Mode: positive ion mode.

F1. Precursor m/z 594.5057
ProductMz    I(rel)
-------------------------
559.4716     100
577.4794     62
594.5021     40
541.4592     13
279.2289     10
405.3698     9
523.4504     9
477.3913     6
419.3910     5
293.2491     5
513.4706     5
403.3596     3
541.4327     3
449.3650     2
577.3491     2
C36H68NO5+; most likely C36H64O5 as [M+NH4]+. No structure assigned. tR 3.4 min.
Peak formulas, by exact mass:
  293.2491: C19H33O2+
  405.3698: C27H49O2+
  477.3913: C30H53O4+
  523.4504: C36H59O2+ (H9NO3 lost)
  541.4592: C36H61O3+ (2 H2O + NH3 lost)
  559.4716: C36H63O4+ (H2O + NH3 lost)
  577.4794: C36H65O5+ (NH3 lost)
  594.5021: precursor

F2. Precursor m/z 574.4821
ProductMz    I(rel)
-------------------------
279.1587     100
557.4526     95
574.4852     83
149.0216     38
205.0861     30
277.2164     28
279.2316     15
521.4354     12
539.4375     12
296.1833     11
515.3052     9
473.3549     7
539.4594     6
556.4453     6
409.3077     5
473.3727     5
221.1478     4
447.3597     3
Ion formula probably C36H64NO4+. tR 3.5 min.
Peak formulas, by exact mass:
  205.0861: C12H13O3+
  277.2164: C18H29O2+
  279.1587: C16H23O4+
  279.2316: C18H31O2+
  521.4354: C36H57O2+ (2 H2O + NH3 lost)
  557.4526: C36H61O4+ (NH3 lost)
  574.4852: precursor

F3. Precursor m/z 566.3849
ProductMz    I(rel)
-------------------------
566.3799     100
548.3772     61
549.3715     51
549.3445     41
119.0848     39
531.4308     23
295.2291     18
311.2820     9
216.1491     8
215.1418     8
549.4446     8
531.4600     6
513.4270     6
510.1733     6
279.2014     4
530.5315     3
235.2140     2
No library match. No confident formula. Mass differences fit H2O to 548.3772. By mass alone: 119.0848 C9H11+. tR 3.5 min.

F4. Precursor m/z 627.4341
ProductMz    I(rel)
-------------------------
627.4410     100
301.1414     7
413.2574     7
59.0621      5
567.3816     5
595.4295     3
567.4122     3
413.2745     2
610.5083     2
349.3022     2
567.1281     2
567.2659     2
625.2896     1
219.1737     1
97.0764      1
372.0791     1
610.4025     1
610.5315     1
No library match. No confident formula. Mass differences fit C2H4O2 to 567.4122. By mass alone: 97.0764 C5H9N2+. tR 3.5 min.

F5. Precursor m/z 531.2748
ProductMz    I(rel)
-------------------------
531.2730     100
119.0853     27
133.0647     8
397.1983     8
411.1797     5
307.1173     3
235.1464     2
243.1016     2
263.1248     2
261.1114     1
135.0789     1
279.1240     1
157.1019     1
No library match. Tentative formulas, best first: C28H44NaO6S+ (100% of fragment height). By mass alone: 119.0853 C9H11+. tR 3.6 min.

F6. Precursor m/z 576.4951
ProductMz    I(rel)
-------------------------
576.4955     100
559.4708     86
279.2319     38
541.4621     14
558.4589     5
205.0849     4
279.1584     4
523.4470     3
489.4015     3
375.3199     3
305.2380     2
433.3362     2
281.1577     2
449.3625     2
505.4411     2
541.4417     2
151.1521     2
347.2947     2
C36H66NO4+; most likely C36H62O4 as [M+NH4]+. No structure assigned. This scan alone may not settle the call. tR 3.7 min.
Peak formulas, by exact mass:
  205.0849: C12H13O3+
  279.1584: C16H23O4+
  279.2319: C18H31O2+
  541.4621: C36H61O3+ (H2O + NH3 lost)
  559.4708: C36H63O4+ (NH3 lost)
  576.4955: precursor

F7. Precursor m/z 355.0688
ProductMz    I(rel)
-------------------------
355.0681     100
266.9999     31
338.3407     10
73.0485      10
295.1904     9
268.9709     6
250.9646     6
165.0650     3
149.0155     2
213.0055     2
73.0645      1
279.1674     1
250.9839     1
Reads as siloxane background ion. This scan alone may not settle the call. tR 3.9 min.

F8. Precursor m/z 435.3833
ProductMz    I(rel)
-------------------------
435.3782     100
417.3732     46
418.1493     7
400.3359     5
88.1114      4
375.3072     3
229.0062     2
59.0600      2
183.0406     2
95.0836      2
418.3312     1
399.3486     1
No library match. Tentative formulas, best first: C28H51O3+ (26% of fragment height). If right, neutral C28H50O3, [M+H]+. Mass differences fit H2O to 417.3732. tR 3.9 min.

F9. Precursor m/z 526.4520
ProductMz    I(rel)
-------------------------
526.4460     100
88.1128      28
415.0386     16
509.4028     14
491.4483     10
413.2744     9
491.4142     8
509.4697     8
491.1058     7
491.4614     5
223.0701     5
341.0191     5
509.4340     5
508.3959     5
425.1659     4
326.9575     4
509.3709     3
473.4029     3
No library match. No confident formula. Mass differences fit H2O + NH3 to 491.4142. By mass alone: 88.1128 C5H14N+. tR 3.9 min.

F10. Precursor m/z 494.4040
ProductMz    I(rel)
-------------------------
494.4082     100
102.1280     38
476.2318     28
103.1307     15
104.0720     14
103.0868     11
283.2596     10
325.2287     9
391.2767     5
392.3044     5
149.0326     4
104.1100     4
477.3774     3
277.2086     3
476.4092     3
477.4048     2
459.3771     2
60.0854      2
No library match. No confident formula. By mass alone: 103.0868 C4H11N2O+, 102.1280 C6H16N+. tR 4.1 min.

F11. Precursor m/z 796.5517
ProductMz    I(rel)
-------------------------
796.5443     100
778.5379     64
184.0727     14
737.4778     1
Ion formula probably C44H79NO9P+. tR 4.2 min.
Peak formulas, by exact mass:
  184.0727: C5H15NO4P+
  778.5379: C44H77NO8P+ (H2O lost)
  796.5443: precursor

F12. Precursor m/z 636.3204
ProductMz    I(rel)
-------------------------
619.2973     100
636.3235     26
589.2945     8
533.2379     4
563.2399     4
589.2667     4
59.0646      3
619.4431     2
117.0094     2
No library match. No confident formula. tR 4.3 min.

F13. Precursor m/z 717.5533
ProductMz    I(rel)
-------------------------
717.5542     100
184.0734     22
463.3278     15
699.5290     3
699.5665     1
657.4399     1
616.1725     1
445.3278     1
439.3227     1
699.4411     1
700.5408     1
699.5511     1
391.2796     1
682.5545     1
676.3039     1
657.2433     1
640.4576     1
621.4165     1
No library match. Tentative formulas, best first: C39H78N2O7P+ (44% of fragment height). tR 4.3 min.

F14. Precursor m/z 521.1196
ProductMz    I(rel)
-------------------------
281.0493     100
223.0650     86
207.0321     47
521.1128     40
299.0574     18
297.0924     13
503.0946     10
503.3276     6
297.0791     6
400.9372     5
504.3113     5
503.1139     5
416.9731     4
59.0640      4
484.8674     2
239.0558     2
Reads as siloxane background ion. tR 4.4 min.

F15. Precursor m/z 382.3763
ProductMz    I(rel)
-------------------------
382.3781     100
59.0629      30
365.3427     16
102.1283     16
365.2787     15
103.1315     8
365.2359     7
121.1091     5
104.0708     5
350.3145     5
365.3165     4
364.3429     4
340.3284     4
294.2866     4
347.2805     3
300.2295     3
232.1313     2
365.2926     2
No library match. No confident formula. Mass differences fit C3H6 to 340.3284. By mass alone: 104.0708 C4H10NO2+, 102.1283 C6H16N+. tR 4.4 min.

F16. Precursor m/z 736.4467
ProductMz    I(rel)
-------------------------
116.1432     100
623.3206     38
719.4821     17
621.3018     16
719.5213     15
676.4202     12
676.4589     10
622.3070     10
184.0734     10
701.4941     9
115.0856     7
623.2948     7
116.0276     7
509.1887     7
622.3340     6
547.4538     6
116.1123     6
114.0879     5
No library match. No confident formula. By mass alone: 116.1432 C7H18N+, 115.0856 C5H11N2O+. tR 4.8 min.

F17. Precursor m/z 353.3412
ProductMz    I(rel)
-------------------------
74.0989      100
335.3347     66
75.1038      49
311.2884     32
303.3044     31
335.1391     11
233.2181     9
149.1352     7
Ion formula probably C23H45O2+. tR 5.0 min.

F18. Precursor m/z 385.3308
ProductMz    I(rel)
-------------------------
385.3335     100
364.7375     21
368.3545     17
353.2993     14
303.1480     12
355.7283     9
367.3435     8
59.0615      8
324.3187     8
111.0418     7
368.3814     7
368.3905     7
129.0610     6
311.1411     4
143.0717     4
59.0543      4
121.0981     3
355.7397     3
Composition C23H45O4+; not identified further. This scan alone may not settle the call. tR 5.1 min.

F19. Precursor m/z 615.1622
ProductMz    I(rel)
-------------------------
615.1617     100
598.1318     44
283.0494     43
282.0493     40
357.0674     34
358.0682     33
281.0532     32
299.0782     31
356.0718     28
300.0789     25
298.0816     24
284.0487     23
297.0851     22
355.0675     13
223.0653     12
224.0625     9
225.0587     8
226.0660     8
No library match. Tentative formulas, best first: C20H31N4O18+ (96% of fragment height). tR 5.2 min.

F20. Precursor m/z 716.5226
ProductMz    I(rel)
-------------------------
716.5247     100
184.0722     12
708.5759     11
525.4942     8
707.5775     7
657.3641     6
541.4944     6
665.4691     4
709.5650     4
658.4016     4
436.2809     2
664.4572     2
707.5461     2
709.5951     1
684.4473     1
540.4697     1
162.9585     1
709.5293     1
Ion formula probably C39H75NO8P+. tR 5.3 min.

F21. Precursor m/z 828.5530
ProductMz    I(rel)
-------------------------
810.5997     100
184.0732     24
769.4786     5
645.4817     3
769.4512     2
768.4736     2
Ion formula probably C48H79NO8P+. tR 5.5 min.

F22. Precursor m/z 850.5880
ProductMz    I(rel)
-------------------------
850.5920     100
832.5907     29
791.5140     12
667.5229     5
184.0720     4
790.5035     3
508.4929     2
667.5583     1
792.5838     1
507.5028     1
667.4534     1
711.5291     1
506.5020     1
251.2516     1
Ion formula probably C48H85NO9P+. tR 5.5 min.

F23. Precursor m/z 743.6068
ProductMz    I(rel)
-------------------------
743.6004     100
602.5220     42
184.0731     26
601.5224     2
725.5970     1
Composition C42H84N2O6P+; not identified further. This scan alone may not settle the call. tR 6.4 min.

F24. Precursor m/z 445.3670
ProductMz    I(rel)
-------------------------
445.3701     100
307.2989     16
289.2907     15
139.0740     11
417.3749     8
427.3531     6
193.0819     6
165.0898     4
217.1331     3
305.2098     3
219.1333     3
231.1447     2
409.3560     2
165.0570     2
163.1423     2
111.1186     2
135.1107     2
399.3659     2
Ion formula probably C29H49O3+. This spectrum alone may not be enough to confirm it. tR 6.7 min.

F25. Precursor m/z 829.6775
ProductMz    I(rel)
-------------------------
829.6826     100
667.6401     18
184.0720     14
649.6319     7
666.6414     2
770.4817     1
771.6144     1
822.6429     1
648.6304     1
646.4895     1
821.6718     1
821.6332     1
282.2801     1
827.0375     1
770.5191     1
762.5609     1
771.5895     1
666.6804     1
Tentatively the lipid SM 42:2;O3 (C47H93N2O7P, [M+H]+). tR 7.6 min.
Peak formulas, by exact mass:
  184.0720: C5H15NO4P+
  648.6304: C42H82NO3+
  649.6319: C46H81O+
  667.6401: C46H83O2+
  829.6826: precursor

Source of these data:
Run type: pooled QC
Method: positive mode
Study: Metabolomics Workbench ST000753 - GNPS - Comparison of the metabolome and lipidome of wild type and mdx/mTR mice
MassIVE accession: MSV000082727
